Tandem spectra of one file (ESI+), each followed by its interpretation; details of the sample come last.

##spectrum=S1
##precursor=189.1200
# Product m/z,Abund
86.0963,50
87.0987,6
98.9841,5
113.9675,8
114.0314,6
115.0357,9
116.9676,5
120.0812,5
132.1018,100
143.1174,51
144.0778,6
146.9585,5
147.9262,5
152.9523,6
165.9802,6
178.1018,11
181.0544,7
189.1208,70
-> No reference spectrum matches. No formula scored well. Elutes at 40 s.

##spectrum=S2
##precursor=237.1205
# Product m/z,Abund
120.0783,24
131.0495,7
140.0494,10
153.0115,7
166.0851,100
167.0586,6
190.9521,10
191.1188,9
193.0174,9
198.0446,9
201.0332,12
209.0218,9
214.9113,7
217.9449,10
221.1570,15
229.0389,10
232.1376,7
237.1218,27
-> Ion formula probably C10H18N2NaO3+. Likely class: Carboxylic acids and derivatives. This scan alone may not settle the call. Confidence 0.80. Elutes at 57 s.
Peaks:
- 237.1218 precursor
- 131.0495 C9H7O+
- 120.0783 C6H11NNa+

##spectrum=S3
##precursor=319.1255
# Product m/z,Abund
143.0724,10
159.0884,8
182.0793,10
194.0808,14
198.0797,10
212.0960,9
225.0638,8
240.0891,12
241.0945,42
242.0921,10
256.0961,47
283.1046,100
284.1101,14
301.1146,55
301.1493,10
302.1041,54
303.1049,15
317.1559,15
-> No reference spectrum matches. No formula scored well. Precursor loses H2O to 301.1146, 2 H2O to 283.1046. Elutes at 171 s.

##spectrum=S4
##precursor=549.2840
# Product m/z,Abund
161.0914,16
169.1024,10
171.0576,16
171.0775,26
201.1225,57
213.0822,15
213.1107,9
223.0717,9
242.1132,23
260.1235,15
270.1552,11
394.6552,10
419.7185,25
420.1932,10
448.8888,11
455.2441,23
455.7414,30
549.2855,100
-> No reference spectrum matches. No formula scored well. Fragments with one fitting formula: 169.1024 C13H13+, 161.0914 C6H13N2O3+. Elutes at 126 s.

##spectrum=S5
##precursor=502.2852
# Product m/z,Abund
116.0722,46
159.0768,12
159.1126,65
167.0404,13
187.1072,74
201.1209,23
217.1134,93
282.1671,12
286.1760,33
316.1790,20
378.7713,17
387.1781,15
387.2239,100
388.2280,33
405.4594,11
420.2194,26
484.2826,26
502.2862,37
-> Likely formula C22H39N5O8 ([M+H]+, ion C22H40N5O8+). Likely class: Carboxylic acids and derivatives. This scan alone may not settle the call. Confidence 0.92. Elutes at 120 s.
Candidates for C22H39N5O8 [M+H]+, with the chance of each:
- 31% CC(C)C(NC(=O)C(N)CO)C(=O)NC(C(=O)NC(C(=O)N1CCCC1C(=O)O)C(C)O)C(C)C
- 69% none of these
Peaks:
- 502.2862 precursor
- 387.2239 C17H31N4O6+
- 387.1781 C17H27N2O8+
- 286.1760 C13H24N3O4+
- 282.1671 C10H24N3O6+
- 187.1072 C8H15N2O3+
- 159.1126 C7H15N2O2+
- 159.0768 C6H11N2O3+

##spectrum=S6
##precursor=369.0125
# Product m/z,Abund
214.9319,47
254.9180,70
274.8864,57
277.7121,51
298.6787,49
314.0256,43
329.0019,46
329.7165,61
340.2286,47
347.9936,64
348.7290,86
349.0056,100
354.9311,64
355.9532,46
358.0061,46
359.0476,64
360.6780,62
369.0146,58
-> Ion formula probably C15H8ClF6O2+. Much of the strong signal is not assigned to this ion. Elutes at 173 s.

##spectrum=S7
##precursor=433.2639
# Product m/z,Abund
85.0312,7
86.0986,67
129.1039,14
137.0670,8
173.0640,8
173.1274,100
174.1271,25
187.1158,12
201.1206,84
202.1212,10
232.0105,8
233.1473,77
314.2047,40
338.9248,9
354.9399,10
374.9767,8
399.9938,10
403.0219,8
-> Ion formula probably C19H37N4O7+. This scan alone may not settle the call. Elutes at 128 s.

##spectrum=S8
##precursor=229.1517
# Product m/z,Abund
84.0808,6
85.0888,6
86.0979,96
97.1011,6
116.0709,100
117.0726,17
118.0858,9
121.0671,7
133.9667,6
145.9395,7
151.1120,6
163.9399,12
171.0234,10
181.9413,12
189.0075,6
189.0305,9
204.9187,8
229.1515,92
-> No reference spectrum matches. No formula scored well. Fragments with one fitting formula: 118.0858 C5H12NO2+. Elutes at 45 s.

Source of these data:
Species: Homo sapiens
Instrument: impact
Run details: extract: ethanol-water (9:1); time: day 2; method: C18 reverse phase, ESI positive, Maxis Impact HD; clinical group: healthy; material: feces
Project: Malawi Legume Study
Repository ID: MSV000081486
